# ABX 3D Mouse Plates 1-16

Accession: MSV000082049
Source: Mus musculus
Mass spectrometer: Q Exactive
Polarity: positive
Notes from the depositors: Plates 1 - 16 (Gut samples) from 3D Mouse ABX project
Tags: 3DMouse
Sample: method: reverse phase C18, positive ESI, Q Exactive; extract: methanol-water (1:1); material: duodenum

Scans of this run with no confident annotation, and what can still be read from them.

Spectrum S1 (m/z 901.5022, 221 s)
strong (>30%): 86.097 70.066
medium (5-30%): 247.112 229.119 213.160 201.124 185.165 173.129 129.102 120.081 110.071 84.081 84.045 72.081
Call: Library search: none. Formula: undetermined. Low-mass fragments fit 110.071 C5H8N3+, 86.097 C5H12N+, 84.045 C4H6NO+, 72.081 C4H10N+, 70.066 C4H8N+. Possible markers: 86.097 (leucine or isoleucine immonium), 70.066 (proline immonium).

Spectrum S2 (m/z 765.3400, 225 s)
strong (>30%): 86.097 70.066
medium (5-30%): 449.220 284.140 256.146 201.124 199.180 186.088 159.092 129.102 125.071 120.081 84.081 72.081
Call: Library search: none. Formula: undetermined. Low-mass fragments fit 125.071 C6H9N2O+, 120.081 C8H10N+, 86.097 C5H12N+, 72.081 C4H10N+, 70.066 C4H8N+. Possible markers: 120.081 (phenylalanine immonium), 86.097 (leucine or isoleucine immonium), 70.066 (proline immonium).

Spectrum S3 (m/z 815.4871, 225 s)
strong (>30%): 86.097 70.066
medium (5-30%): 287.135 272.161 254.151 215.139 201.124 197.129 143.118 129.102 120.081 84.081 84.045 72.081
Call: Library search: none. Formula: undetermined. Low-mass fragments fit 120.081 C8H10N+, 86.097 C5H12N+, 84.081 C5H10N+, 72.081 C4H10N+, 70.066 C4H8N+. Possible markers: 86.097 (leucine or isoleucine immonium), 70.066 (proline immonium).

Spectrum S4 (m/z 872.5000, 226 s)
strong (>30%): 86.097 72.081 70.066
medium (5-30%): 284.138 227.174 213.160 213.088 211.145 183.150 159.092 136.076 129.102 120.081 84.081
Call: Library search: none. Formula: undetermined. Low-mass fragments fit 159.092 C10H11N2+, 120.081 C8H10N+, 86.097 C5H12N+, 72.081 C4H10N+, 70.066 C4H8N+. Possible markers: 159.092 (tryptophan immonium), 120.081 (phenylalanine immonium), 86.097 (leucine or isoleucine immonium).

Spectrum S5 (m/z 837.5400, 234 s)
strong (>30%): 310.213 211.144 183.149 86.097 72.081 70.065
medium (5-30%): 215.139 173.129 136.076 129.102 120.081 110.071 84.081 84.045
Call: Peaks explained: 86.097 C5H12N+, 70.065 C4H8N+. Best ion formula, uncertain: C41H73N8O10+.

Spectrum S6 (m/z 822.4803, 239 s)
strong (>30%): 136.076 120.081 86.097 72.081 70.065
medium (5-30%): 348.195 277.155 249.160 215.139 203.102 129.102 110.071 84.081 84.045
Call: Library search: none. Formula: undetermined. Low-mass fragments fit 136.076 C8H10NO+, 120.081 C8H10N+, 86.097 C5H12N+, 72.081 C4H10N+, 70.065 C4H8N+. Possible markers: 136.076 (tyrosine immonium), 120.081 (phenylalanine immonium), 86.097 (leucine or isoleucine immonium).

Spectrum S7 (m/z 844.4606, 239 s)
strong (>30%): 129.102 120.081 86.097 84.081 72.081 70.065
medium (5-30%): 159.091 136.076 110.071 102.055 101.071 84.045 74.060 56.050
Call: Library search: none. Formula: undetermined. Low-mass fragments fit 120.081 C8H10N+, 86.097 C5H12N+, 84.081 C5H10N+, 72.081 C4H10N+, 70.065 C4H8N+. Possible markers: 120.081 (phenylalanine immonium), 86.097 (leucine or isoleucine immonium), 84.081 (lysine or pipecolate immonium).

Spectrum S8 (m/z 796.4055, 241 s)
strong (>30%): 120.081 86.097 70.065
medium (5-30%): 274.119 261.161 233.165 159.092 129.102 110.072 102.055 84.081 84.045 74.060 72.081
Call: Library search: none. Formula: undetermined. Low-mass fragments fit 120.081 C8H10N+, 86.097 C5H12N+, 84.081 C5H10N+, 72.081 C4H10N+, 70.065 C4H8N+. Possible markers: 120.081 (phenylalanine immonium), 86.097 (leucine or isoleucine immonium), 84.081 (lysine or pipecolate immonium).

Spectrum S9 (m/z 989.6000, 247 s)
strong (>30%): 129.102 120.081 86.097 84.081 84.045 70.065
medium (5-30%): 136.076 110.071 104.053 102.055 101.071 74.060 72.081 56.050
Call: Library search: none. Formula: undetermined. Low-mass fragments fit 120.081 C8H10N+, 86.097 C5H12N+, 84.081 C5H10N+, 84.045 C4H6NO+, 70.065 C4H8N+. Possible markers: 120.081 (phenylalanine immonium), 86.097 (leucine or isoleucine immonium), 84.081 (lysine or pipecolate immonium).

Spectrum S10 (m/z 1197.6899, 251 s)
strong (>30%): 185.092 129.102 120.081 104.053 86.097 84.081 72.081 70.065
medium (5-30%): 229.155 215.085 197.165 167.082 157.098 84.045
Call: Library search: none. Formula: undetermined. Low-mass fragments fit 120.081 C8H10N+, 86.097 C5H12N+, 84.081 C5H10N+, 72.081 C4H10N+, 70.065 C4H8N+. Possible markers: 120.081 (phenylalanine immonium), 86.097 (leucine or isoleucine immonium), 84.081 (lysine or pipecolate immonium).

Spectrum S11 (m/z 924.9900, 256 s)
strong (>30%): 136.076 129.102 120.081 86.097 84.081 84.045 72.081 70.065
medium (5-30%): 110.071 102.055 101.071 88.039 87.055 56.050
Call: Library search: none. Formula: undetermined. Low-mass fragments fit 136.076 C8H10NO+, 86.097 C5H12N+, 84.081 C5H10N+, 84.045 C4H6NO+, 72.081 C4H10N+. Possible markers: 136.076 (tyrosine immonium), 86.097 (leucine or isoleucine immonium), 84.081 (lysine or pipecolate immonium).

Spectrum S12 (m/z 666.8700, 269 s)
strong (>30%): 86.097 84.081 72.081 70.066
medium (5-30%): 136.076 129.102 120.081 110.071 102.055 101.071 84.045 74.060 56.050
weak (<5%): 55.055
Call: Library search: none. Formula: undetermined. Low-mass fragments fit 86.097 C5H12N+, 84.081 C5H10N+, 84.045 C4H6NO+, 72.081 C4H10N+, 70.066 C4H8N+. Possible markers: 86.097 (leucine or isoleucine immonium), 84.081 (lysine or pipecolate immonium), 84.045 (glutamate or glutamine fragment).

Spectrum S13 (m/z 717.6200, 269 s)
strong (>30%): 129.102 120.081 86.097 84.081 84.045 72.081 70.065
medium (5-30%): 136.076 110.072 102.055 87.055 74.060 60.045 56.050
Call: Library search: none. Formula: undetermined. Low-mass fragments fit 86.097 C5H12N+, 84.081 C5H10N+, 84.045 C4H6NO+, 72.081 C4H10N+, 70.065 C4H8N+. Possible markers: 86.097 (leucine or isoleucine immonium), 84.081 (lysine or pipecolate immonium), 84.045 (glutamate or glutamine fragment).

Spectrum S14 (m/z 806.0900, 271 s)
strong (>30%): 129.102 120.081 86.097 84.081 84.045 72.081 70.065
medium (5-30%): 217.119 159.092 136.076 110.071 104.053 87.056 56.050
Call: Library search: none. Formula: undetermined. Low-mass fragments fit 120.081 C8H10N+, 86.097 C5H12N+, 84.081 C5H10N+, 72.081 C4H10N+, 70.065 C4H8N+. Possible markers: 120.081 (phenylalanine immonium), 86.097 (leucine or isoleucine immonium), 84.081 (lysine or pipecolate immonium).

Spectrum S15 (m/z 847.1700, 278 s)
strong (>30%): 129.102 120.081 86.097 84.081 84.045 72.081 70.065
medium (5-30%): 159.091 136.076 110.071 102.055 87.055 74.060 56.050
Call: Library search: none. Formula: undetermined. Low-mass fragments fit 120.081 C8H10N+, 86.097 C5H12N+, 84.081 C5H10N+, 72.081 C4H10N+, 70.065 C4H8N+. Possible markers: 120.081 (phenylalanine immonium), 86.097 (leucine or isoleucine immonium), 84.081 (lysine or pipecolate immonium).

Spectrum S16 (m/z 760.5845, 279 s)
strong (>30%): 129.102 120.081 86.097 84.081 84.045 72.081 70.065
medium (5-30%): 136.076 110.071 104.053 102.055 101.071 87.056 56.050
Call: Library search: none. Formula: undetermined. Low-mass fragments fit 120.081 C8H10N+, 86.097 C5H12N+, 84.081 C5H10N+, 72.081 C4H10N+, 70.065 C4H8N+. Possible markers: 120.081 (phenylalanine immonium), 86.097 (leucine or isoleucine immonium), 84.081 (lysine or pipecolate immonium).

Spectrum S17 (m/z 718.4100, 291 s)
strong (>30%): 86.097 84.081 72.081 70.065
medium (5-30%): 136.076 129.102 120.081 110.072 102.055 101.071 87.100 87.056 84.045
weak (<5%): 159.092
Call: Best ion formula, uncertain: C35H56N7O9+. This ion alone may not settle the call.

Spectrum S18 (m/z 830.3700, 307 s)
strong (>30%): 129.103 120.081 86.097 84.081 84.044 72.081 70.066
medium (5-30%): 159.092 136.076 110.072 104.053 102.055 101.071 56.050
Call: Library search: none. Formula: undetermined. Low-mass fragments fit 120.081 C8H10N+, 86.097 C5H12N+, 84.081 C5H10N+, 72.081 C4H10N+, 70.066 C4H8N+. Possible markers: 120.081 (phenylalanine immonium), 86.097 (leucine or isoleucine immonium), 84.081 (lysine or pipecolate immonium).

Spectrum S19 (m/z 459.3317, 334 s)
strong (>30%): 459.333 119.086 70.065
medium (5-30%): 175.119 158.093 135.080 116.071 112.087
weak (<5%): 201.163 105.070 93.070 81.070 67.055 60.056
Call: Tentatively the lipid FA 20:5 amide of arginine (C26H42N4O3, [M+H]+).

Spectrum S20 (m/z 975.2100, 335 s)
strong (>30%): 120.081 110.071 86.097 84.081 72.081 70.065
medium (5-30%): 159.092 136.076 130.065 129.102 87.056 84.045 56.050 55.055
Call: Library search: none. Formula: undetermined. Low-mass fragments fit 120.081 C8H10N+, 86.097 C5H12N+, 84.081 C5H10N+, 72.081 C4H10N+, 70.065 C4H8N+. Possible markers: 120.081 (phenylalanine immonium), 86.097 (leucine or isoleucine immonium), 84.081 (lysine or pipecolate immonium).

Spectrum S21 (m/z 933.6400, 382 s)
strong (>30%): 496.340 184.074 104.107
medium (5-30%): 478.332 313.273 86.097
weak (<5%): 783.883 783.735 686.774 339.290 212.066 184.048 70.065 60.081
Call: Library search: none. Formula: undetermined. Low-mass fragments fit 104.107 C5H14NO+, 86.097 C5H12N+. Possible markers: 104.107 (choline).

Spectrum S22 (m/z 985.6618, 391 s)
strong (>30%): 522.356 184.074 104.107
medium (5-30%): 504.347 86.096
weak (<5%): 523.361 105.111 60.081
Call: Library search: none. Formula: undetermined. Low-mass fragments fit 104.107 C5H14NO+, 86.096 C5H12N+. Possible markers: 104.107 (choline).

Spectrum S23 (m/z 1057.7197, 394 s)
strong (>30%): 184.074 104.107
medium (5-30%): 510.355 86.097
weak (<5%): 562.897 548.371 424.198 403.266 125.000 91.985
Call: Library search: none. Formula: undetermined. Low-mass fragments fit 104.107 C5H14NO+, 86.097 C5H12N+. Possible markers: 104.107 (choline).

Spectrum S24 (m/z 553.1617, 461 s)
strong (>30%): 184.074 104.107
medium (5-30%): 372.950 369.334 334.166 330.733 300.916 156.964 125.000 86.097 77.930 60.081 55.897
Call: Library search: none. Formula: undetermined. Low-mass fragments fit 104.107 C5H14NO+, 86.097 C5H12N+, 60.081 C3H10N+. Possible markers: 104.107 (choline).

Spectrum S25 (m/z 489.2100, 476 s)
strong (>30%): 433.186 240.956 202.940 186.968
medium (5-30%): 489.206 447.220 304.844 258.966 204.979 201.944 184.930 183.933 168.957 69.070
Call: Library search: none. Formula: undetermined. Low-mass fragments fit 69.070 C5H9+.

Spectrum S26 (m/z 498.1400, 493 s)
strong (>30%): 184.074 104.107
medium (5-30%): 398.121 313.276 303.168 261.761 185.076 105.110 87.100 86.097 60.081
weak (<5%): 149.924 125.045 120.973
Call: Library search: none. Formula: undetermined. Low-mass fragments fit 104.107 C5H14NO+, 86.097 C5H12N+, 60.081 C3H10N+. Possible markers: 104.107 (choline).

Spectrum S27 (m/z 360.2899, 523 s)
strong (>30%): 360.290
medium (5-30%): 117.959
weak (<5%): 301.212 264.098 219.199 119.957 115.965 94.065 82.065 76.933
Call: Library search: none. Formula: undetermined. Low-mass fragments fit 94.065 C6H8N+, 82.065 C5H8N+.

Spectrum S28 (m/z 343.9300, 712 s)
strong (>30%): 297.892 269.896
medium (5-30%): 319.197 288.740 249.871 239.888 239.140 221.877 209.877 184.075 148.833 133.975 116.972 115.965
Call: Likely inorganic or metal-containing ion.

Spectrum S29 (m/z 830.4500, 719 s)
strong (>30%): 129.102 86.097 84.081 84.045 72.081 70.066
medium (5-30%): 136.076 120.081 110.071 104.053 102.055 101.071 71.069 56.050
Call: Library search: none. Formula: undetermined. Low-mass fragments fit 86.097 C5H12N+, 84.081 C5H10N+, 84.045 C4H6NO+, 72.081 C4H10N+, 70.066 C4H8N+. Possible markers: 86.097 (leucine or isoleucine immonium), 84.081 (lysine or pipecolate immonium), 84.045 (glutamate or glutamine fragment).

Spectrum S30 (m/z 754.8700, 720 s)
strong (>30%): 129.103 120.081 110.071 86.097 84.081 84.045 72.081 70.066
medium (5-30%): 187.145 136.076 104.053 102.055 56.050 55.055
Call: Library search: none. Formula: undetermined. Low-mass fragments fit 86.097 C5H12N+, 84.081 C5H10N+, 84.045 C4H6NO+, 72.081 C4H10N+, 70.066 C4H8N+. Possible markers: 86.097 (leucine or isoleucine immonium), 84.081 (lysine or pipecolate immonium), 84.045 (glutamate or glutamine fragment).
